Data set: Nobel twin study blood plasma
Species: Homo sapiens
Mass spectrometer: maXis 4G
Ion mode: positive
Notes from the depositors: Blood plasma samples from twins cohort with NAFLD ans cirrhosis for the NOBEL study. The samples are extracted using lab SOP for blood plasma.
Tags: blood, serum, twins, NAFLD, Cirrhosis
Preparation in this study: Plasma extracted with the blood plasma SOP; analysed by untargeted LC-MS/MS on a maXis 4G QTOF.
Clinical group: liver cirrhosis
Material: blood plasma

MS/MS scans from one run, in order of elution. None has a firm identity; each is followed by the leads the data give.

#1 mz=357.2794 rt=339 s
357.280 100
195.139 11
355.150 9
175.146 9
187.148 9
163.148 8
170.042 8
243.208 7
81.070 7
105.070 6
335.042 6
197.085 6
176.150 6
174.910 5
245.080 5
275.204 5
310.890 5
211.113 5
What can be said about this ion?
Tentative composition C24H37O2+.

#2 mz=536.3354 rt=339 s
518.327 100
184.073 86 C5H15NO4P+
519.328 25
104.107 25 C5H14NO+
536.335 18 precursor
245.081 18 C14H13O4+
183.064 12
207.093 12
239.204 11
86.097 11 C5H12N+
500.316 9 C26H47NO6P+ (2 H2O lost)
534.324 9
464.116 8
492.841 8
522.293 8
255.115 7 C13H20O3P+
430.930 7
524.300 7
What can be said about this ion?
Tentative composition C26H51NO8P+. Class: Glycerophospholipids. Estimated probability 0.79.

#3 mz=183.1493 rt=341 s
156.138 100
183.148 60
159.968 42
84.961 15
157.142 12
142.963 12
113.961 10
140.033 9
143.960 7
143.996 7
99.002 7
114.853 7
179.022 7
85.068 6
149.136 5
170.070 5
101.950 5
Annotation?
Losses from the precursor: HCN to 156.138. By mass alone: 156.138 C9H18NO+.

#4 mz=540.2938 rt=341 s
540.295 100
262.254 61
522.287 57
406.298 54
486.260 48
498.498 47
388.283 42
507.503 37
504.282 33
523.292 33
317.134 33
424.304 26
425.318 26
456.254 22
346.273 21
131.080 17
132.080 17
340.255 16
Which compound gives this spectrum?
Losses from the precursor: 3 H2O to 486.260.

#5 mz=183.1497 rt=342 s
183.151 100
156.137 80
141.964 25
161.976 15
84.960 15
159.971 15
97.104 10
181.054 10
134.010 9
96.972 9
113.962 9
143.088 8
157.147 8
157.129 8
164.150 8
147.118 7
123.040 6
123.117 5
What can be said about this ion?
Composition C10H19N2O+; not identified further. This scan alone may not settle the call.

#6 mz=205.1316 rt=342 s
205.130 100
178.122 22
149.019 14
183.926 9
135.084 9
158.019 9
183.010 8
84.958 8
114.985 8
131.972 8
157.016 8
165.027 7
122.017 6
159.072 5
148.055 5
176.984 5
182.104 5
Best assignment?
Composition C10H18N2NaO+; not identified further. This ion alone may not settle the call.

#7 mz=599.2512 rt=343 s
599.252 100 precursor
313.125 37
133.086 21
581.242 19 C33H33N4O6+ (H2O lost)
434.164 17 C31H20N3+
285.120 16 C11H17N4O5+
335.086 16
271.112 15 C20H15O+
307.108 15 C18H15N2O3+
297.122 14 C17H17N2O3+
319.146 14
102.067 12 C3H8N3O+
213.112 12 C11H17O4+
400.068 12 C22H12N2O6+•
337.165 11
186.090 11
444.735 11
465.189 11
What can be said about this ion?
Tentative composition C33H35N4O7+. Estimated probability 0.53.

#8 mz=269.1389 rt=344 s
209.118 100 C12H17O3+ (C2H4O2 lost)
251.128 31 C14H19O4+ (H2O lost)
210.121 11
153.054 9 C8H9O3+
252.134 7
Annotation?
[M+H]+ of C14H20O5; best candidate, uncertain: CCCCCc1oc(CCC(=O)O)c(C(=O)O)c1C. Estimated probability 0.64.
Candidates for C14H20O5 [M+H]+, with the chance of each: CCCCCc1oc(CCC(=O)O)c(C(=O)O)c1C: 64%; something else: 36%

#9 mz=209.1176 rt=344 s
209.117 100 precursor
153.055 30 C8H9O3+ (C4H8 lost)
139.038 9 C7H7O3+ (C5H10 lost)
207.145 5
147.122 5
178.086 5
135.045 5 C8H7O2+ (C4H10O lost)
187.085 4
106.036 3
141.034 3
149.003 3
173.102 3
140.043 3
154.056 3
75.090 3
121.016 3
168.958 2
107.050 2 C7H7O+
What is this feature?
C12H17O3+; most likely C12H16O3 as [M+H]+. No structure assigned. Estimated probability 0.80.

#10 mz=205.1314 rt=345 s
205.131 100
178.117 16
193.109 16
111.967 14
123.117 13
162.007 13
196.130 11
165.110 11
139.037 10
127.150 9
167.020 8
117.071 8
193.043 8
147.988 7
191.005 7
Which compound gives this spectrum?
Composition C10H18N2NaO+; not identified further. This ion alone may not settle the call.

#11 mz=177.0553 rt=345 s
149.024 100 C8H5O3+ (C2H4 lost)
177.056 12 precursor
150.024 10
121.030 5
167.035 4
132.009 4
Which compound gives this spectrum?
Composition C10H9O3+; not identified further. This scan alone may not settle the call. Estimated probability 0.96.
Candidates for C10H10O4 [M+H-H2O]+, with the chance of each: Monoethyl phthalate, CCOC(=O)c1ccccc1C(=O)O: 32%; something else: 68%

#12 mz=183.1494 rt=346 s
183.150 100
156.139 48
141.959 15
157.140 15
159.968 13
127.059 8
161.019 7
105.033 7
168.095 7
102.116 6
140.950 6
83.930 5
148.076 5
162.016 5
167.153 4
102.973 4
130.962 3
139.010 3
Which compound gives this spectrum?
Composition C10H19N2O+; not identified further. This scan alone may not settle the call.

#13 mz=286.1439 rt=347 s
286.145 100 precursor
201.054 72 C12H9O3+ (C5H11N lost)
171.046 12
202.059 12
135.044 11 C8H7O2+
245.081 10
115.054 9 C9H7+
143.050 6 C10H7O+
151.101 3
Which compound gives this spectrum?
Composition C17H20NO3+; not identified further. This scan alone may not settle the call. Estimated probability 0.98.

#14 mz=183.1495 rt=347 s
156.139 100 C9H18NO+ (HCN lost)
183.149 74 precursor
105.035 23
141.955 20
84.959 15
140.045 12
157.138 11
158.980 11
144.992 11
107.086 10 C8H11+ (C2H8N2O lost)
100.073 9
128.019 9
161.011 9
129.132 9
159.945 9
148.091 7
113.964 7
145.019 7
What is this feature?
Tentative composition C10H19N2O+. Estimated probability 0.56.

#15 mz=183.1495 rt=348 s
156.138 100 C9H18NO+ (HCN lost)
183.149 54 precursor
179.031 21
159.970 15
141.962 13
130.966 8
151.015 8
105.031 8
161.008 8
164.109 7
149.193 7
97.967 6
131.088 5
161.973 5
Identity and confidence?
C10H19N2O+; most likely C10H18N2O as [M+H]+. No structure assigned. This scan alone may not settle the call. Estimated probability 0.92.
